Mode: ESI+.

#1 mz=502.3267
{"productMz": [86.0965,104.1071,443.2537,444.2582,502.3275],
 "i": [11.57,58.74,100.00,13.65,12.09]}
Ion C24H50NNaO6P+, likely [M+Na]+ of C24H50NO6P; structure open. Class: Glycerophospholipids. Estimated probability 1.00.
Peak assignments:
  86.0965 = C5H12N+
  104.1071 = C5H14NO+
  443.2537 = C21H41NaO6P+ loss of C3H9N
  502.3275 = C24H50NNaO6P+ precursor

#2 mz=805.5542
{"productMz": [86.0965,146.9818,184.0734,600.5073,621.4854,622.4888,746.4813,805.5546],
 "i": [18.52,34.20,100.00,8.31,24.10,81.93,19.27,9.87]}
Losses from the precursor: C3H9N to 746.4813. Fragments with one fitting formula: 86.0965 C5H12N+. No confident formula. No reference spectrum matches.

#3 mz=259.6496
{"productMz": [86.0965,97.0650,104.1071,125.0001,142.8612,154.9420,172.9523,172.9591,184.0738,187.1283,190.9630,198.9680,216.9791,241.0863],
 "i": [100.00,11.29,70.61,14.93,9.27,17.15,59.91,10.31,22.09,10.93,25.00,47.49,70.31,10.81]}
No confident formula. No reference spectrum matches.
